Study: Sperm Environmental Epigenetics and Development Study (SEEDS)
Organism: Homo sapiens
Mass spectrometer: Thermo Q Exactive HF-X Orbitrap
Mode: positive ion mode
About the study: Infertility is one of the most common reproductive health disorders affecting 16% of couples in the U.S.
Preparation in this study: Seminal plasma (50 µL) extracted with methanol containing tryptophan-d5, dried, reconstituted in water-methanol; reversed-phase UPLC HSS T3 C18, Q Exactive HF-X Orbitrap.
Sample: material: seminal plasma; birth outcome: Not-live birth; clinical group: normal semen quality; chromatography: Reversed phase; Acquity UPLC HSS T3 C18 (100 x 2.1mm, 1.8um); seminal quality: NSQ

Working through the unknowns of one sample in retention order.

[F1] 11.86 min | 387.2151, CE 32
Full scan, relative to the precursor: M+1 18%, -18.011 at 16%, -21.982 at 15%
m/z 102.907 intensité 0.02 | m/z 131.085 intensité 0.04 | m/z 239.096 intensité 0.07 | m/z 241.074 intensité 0.05 | m/z 253.123 intensité 0.03 | m/z 257.109 intensité 0.05 | m/z 259.082 intensité 0.03 | m/z 285.145 intensité 0.16 C16H22NaO3+ (C5H10O2 lost) | m/z 317.108 intensité 0.04 | m/z 323.203 intensité 0.05 | m/z 341.212 intensité 0.04 | m/z 351.198 intensité 0.05 | m/z 355.187 intensité 1.00 C20H28NaO4+ (CH4O lost) | m/z 369.213 intensité 0.24 | m/z 387.215 intensité 0.73 precursor
What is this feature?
C21H32NaO5+; most likely C21H32O5 as [M+Na]+. No structure assigned. A better scan would help confirm this. Confidence 0.80.
Candidates for C21H32O5 [M+Na]+, with the chance of each: Hericenol D, COCc1c(CO)cc(OC)c(CC=C(C)CC=CC(C)(C)OC)c1O: 0.10; COC(C)(C)C(O)CCC(C)C1CCC(C)c2c(O)cc(C(=O)O)cc21: 0.05; COCc1c(CO)cc(OC)c(CC=C(C)CC(C=C(C)C)OC)c1O: 0.03; other: 0.82

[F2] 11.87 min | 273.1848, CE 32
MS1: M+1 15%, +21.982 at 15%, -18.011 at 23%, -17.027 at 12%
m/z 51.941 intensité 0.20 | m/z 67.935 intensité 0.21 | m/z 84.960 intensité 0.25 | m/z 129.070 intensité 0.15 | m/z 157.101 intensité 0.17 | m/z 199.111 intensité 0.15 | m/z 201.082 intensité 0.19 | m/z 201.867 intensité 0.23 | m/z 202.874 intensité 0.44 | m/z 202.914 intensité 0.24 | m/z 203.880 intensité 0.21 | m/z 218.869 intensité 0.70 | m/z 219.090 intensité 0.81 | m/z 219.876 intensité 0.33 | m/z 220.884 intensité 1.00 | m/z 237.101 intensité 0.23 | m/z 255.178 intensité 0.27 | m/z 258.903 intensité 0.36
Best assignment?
Ion formula C18H25O2+; adduct and structure open. A better scan would help confirm this. Much of the strong signal is not assigned to this ion.

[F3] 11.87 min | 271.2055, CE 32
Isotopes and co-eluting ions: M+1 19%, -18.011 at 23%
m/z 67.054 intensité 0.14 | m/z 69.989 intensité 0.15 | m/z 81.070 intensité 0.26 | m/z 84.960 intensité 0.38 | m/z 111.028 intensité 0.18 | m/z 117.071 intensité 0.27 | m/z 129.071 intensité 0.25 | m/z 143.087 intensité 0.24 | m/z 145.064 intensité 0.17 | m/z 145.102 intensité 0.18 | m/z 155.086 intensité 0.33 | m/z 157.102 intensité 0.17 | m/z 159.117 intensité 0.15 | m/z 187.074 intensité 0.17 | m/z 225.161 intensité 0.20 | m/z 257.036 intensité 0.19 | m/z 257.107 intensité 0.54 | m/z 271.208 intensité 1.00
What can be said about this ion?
Low-mass fragments fit 159.117 C12H15+, 155.086 C12H11+, 81.070 C6H9+, 67.054 C5H7+. No confident formula. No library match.

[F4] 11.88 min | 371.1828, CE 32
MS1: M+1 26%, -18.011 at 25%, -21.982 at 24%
m/z 304.943 intensité 0.23 | m/z 322.951 intensité 0.23 | m/z 353.172 intensité 1.00 C20H26NaO4+ (H2O lost) | m/z 357.207 intensité 0.26
Best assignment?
Ion formula probably C20H28NaO5+. A better scan would help confirm this. Confidence 0.82.

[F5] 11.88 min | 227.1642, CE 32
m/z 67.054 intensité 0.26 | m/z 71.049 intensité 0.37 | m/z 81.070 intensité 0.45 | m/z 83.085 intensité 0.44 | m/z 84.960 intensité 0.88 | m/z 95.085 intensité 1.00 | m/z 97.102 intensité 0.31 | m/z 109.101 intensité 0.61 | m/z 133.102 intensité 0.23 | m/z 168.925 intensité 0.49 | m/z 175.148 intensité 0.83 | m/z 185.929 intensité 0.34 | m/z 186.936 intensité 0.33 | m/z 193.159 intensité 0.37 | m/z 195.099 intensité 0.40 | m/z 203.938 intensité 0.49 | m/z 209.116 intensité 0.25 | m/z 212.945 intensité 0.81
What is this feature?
Low-mass fragments fit 109.101 C8H13+, 97.102 C7H13+, 95.085 C7H11+, 83.085 C6H11+, 81.070 C6H9+, 71.049 C4H7O+, 67.054 C5H7+. No confident formula. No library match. The spectrum may be mixed.

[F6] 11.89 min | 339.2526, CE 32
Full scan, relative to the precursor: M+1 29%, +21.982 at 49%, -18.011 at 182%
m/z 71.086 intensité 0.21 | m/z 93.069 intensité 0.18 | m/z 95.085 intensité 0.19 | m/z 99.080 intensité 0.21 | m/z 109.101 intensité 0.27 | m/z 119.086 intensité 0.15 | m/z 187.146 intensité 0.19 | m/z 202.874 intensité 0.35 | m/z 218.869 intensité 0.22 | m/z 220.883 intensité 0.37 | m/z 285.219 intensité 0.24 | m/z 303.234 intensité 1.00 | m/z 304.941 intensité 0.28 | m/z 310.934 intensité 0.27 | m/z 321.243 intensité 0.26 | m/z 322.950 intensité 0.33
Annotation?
Ion formula C20H35O4+; adduct and structure open.

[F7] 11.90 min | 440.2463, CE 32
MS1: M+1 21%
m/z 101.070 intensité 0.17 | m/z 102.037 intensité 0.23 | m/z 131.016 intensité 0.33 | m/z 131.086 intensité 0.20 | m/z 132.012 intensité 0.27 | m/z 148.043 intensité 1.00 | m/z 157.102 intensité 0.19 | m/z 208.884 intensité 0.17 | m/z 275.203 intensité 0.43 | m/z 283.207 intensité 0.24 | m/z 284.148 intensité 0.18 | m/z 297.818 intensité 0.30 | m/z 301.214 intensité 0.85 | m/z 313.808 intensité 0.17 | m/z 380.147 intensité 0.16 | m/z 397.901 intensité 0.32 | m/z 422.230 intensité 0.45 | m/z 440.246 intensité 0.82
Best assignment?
C23H38NO5S+; most likely C23H37NO5S as [M+H]+. No structure assigned.

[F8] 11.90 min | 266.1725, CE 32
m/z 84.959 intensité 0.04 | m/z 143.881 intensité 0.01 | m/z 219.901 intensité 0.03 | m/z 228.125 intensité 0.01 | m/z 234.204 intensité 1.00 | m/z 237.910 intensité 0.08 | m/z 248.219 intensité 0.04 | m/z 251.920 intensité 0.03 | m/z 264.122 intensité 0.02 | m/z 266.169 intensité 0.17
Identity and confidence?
Ion formula C13H25NNaO3+; adduct and structure open. Another ion of the same compound would help confirm this. Much of the strong signal is not assigned to this ion. The spectrum may be mixed.

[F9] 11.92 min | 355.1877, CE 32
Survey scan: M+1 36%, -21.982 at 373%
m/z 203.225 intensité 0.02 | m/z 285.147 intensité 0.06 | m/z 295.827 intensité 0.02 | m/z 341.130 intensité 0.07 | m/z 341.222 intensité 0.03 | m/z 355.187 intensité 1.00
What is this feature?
Ion formula probably C20H28NaO4+.

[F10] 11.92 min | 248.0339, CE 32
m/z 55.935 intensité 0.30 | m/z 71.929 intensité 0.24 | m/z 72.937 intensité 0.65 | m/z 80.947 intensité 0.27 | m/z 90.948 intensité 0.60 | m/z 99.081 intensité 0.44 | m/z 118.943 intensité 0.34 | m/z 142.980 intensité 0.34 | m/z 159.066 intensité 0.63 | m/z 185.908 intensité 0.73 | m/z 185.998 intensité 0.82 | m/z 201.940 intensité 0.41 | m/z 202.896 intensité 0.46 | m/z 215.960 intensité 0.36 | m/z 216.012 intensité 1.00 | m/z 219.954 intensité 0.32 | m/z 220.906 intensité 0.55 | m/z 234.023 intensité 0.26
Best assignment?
Reads as inorganic or metal-containing ion. Confidence 0.80.

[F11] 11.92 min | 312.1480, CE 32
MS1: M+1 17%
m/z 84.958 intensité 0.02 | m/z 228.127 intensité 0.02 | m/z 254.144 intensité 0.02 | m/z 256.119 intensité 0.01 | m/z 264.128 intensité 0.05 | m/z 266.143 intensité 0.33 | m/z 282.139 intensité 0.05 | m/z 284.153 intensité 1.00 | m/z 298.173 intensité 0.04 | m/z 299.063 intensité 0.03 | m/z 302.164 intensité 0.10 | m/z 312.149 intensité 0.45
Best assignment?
Reads as calcium adduct ion (CaC14H26NO4+). Confidence 0.62.

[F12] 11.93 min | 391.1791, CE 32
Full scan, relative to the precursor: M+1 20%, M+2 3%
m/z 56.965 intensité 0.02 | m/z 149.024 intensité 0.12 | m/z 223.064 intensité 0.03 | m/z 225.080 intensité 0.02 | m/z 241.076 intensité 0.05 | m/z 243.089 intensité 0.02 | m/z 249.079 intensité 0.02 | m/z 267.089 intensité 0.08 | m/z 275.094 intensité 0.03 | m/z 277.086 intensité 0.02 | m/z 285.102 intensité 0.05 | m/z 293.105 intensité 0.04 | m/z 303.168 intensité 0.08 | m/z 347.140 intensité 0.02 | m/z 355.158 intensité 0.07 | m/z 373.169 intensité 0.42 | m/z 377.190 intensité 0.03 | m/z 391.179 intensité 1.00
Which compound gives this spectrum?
Neutral losses: H2O to 373.169, 2 H2O to 355.158. No confident formula. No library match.

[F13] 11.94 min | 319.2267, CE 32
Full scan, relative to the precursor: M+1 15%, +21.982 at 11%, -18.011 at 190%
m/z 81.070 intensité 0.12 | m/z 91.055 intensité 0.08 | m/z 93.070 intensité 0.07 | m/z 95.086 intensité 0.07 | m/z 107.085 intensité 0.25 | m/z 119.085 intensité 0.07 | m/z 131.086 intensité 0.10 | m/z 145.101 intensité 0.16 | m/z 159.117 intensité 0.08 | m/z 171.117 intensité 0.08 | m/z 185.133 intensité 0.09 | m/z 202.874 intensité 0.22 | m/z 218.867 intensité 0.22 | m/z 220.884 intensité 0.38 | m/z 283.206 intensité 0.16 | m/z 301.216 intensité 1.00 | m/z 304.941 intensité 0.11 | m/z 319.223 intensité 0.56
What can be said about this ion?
Neutral losses: H2O to 301.216, 2 H2O to 283.206. Low-mass fragments fit 171.117 C13H15+, 159.117 C12H15+, 145.101 C11H13+, 131.086 C10H11+, 119.085 C9H11+, 107.085 C8H11+, 95.086 C7H11+, 93.070 C7H9+, 91.055 C7H7+, 81.070 C6H9+. No confident formula. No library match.

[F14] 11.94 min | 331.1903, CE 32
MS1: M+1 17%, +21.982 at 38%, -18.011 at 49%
m/z 81.070 intensité 0.16 C6H9+ | m/z 117.070 intensité 0.15 C9H9+ | m/z 129.070 intensité 0.14 C10H9+ | m/z 143.085 intensité 0.22 C11H11+ (C9H16O4 lost) | m/z 145.101 intensité 0.15 C11H13+ (C9H14O4 lost) | m/z 157.101 intensité 0.17 C12H13+ (C8H14O4 lost) | m/z 159.080 intensité 0.19 C11H11O+ (C9H16O3 lost) | m/z 171.080 intensité 0.19 C12H11O+ (C8H16O3 lost) | m/z 171.116 intensité 0.15 C13H15+ (C7H12O4 lost) | m/z 173.097 intensité 0.15 C12H13O+ (C8H14O3 lost) | m/z 183.117 intensité 0.14 C14H15+ (C6H12O4 lost) | m/z 229.122 intensité 0.15 C15H17O2+ (C5H10O2 lost) | m/z 237.128 intensité 0.19 C17H17O+ (C3H10O3 lost) | m/z 277.158 intensité 0.15 C20H21O+ (3 H2O lost) | m/z 281.191 intensité 0.15 | m/z 295.168 intensité 0.24 | m/z 299.203 intensité 0.58 | m/z 313.181 intensité 1.00
Identity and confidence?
Ion formula C20H27O4+; adduct and structure open. Confidence 1.00.

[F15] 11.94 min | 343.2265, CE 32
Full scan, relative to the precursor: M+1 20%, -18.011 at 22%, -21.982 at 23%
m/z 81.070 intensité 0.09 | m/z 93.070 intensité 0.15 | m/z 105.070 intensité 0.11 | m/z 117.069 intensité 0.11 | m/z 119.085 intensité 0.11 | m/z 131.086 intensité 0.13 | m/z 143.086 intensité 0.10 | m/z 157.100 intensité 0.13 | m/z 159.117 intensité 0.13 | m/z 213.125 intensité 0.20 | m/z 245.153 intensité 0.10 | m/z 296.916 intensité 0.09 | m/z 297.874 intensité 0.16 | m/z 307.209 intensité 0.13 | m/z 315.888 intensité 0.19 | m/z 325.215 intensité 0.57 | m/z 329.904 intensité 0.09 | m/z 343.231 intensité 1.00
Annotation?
Neutral losses: H2O to 325.215. Low-mass fragments fit 159.117 C12H15+, 143.086 C11H11+, 131.086 C10H11+, 119.085 C9H11+, 105.070 C8H9+, 93.070 C7H9+, 81.070 C6H9+. No confident formula. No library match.

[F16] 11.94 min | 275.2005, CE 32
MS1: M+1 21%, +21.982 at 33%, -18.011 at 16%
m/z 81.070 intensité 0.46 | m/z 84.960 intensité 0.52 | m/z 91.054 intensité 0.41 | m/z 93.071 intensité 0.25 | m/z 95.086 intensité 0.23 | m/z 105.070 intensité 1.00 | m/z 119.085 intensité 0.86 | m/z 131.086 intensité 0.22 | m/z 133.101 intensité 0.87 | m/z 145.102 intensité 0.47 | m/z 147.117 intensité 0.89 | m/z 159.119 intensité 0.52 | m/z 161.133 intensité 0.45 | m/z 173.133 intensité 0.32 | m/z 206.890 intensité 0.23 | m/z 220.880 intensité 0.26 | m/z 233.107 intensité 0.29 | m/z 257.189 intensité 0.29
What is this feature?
Neutral losses: H2O to 257.189. Tentative formulas, best first: C18H27O2+ (68% of fragment height). If C18H27O2+: fragments: 257.189 C18H25O+, 173.133 C13H17+, 161.133 C12H17+, 147.117 C11H15+, 145.102 C11H13+, 133.101 C10H13+, 131.086 C10H11+, 119.085 C9H11+, 105.070 C8H9+, 95.086 C7H11+, 93.071 C7H9+, 91.054 C7H7+, 81.070 C6H9+. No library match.

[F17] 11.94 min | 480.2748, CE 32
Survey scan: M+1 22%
m/z 81.070 intensité 0.09 C6H9+ | m/z 132.081 intensité 0.05 C9H10N+ | m/z 189.151 intensité 0.06 C13H19N+• | m/z 200.144 intensité 0.16 C14H18N+ | m/z 353.193 intensité 0.05 | m/z 382.191 intensité 0.06 | m/z 448.310 intensité 0.23 | m/z 480.275 intensité 1.00 precursor
What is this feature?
C29H38NO5+; most likely C29H37NO5 as [M+H]+. No structure assigned. A better scan would help confirm this. Confidence 0.70.

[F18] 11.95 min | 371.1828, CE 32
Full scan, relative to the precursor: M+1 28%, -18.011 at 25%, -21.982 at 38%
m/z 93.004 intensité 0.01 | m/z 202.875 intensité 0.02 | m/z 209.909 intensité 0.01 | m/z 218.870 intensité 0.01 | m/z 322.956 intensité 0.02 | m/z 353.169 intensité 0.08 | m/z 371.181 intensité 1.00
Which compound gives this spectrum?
Ion formula probably C20H28NaO5+. A better scan would help confirm this.

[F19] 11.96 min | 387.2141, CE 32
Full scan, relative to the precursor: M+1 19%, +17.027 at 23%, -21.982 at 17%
m/z 113.095 intensité 0.03 | m/z 121.100 intensité 0.03 | m/z 277.223 intensité 0.03 | m/z 285.146 intensité 0.14 C16H22NaO3+ (C5H10O2 lost) | m/z 355.188 intensité 1.00 C20H28NaO4+ (CH4O lost) | m/z 355.270 intensité 0.02 | m/z 355.290 intensité 0.03 | m/z 369.131 intensité 0.06 | m/z 373.171 intensité 0.03 | m/z 387.218 intensité 0.45 precursor
What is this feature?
C21H32NaO5+; most likely C21H32O5 as [M+Na]+. No structure assigned. Confidence 0.84.
Candidates for C21H32O5 [M+Na]+, with the chance of each: Hericenol D, COCc1c(CO)cc(OC)c(CC=C(C)CC=CC(C)(C)OC)c1O: 0.12; COC(C)(C)C(O)CCC(C)C1CCC(C)c2c(O)cc(C(=O)O)cc21: 0.06; COCc1c(CO)cc(OC)c(CC=C(C)CC(C=C(C)C)OC)c1O: 0.04; other: 0.78

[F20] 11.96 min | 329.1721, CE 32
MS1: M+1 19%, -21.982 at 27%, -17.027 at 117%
m/z 59.981 intensité 0.01 | m/z 98.984 intensité 0.06 | m/z 311.161 intensité 0.04 C18H24NaO3+ (H2O lost) | m/z 329.173 intensité 1.00 precursor
Which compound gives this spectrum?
Ion formula probably C18H26NaO4+. A better scan would help confirm this. Confidence 0.79.

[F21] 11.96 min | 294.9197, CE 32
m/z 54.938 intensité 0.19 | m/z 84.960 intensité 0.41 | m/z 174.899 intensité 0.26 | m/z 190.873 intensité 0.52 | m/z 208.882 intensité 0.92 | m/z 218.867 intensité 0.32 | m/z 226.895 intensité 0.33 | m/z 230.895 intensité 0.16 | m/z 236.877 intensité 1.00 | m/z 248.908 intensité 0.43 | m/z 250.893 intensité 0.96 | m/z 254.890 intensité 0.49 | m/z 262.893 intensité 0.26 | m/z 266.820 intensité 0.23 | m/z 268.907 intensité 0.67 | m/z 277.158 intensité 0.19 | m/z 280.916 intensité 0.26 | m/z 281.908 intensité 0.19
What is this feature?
Reads as inorganic or metal-containing ion. Confidence 0.80. The spectrum may be mixed.

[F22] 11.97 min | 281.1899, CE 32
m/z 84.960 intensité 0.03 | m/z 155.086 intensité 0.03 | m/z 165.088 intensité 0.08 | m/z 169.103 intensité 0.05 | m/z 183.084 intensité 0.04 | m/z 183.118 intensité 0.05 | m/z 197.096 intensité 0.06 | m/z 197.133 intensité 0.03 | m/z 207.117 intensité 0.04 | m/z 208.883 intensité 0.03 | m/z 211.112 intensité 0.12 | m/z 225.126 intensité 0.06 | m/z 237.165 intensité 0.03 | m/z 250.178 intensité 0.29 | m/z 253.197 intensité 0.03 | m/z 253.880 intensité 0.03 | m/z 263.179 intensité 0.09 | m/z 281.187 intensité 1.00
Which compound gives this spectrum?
Neutral losses: H2O to 263.179. Low-mass fragments fit 155.086 C12H11+. No confident formula. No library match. The spectrum may be mixed.

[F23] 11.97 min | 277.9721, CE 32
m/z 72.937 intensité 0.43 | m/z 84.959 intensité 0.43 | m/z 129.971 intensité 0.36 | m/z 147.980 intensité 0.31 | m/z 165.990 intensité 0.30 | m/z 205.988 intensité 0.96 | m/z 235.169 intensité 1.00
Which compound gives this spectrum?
Reads as inorganic or metal-containing ion. A better scan would help confirm this. Confidence 0.78.

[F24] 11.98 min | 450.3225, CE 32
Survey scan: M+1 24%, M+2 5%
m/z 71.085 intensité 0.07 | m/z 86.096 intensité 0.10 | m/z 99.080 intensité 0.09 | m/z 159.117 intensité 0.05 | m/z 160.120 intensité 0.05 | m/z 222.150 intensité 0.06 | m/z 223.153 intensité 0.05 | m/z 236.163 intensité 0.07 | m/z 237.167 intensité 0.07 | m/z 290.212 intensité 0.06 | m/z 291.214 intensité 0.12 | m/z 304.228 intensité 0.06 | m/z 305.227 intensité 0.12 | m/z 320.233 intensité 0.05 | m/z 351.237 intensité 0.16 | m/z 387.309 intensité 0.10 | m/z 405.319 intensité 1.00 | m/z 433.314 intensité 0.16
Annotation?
Ion formula C26H44NO5+; adduct and structure open. A better scan would help confirm this. Much of the strong signal is not assigned to this ion.

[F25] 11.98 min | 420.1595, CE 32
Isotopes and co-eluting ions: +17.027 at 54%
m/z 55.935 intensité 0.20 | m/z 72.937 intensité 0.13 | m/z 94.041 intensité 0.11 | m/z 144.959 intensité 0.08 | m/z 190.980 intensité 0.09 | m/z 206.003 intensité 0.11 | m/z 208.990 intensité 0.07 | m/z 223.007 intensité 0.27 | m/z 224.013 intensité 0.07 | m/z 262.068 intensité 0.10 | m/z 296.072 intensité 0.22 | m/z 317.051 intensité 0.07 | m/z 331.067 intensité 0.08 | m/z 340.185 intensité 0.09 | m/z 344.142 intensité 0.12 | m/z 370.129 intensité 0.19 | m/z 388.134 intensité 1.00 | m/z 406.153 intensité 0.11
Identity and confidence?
Reads as iron adduct ion (FeC18H35NO4Cl+). Confidence 0.81.
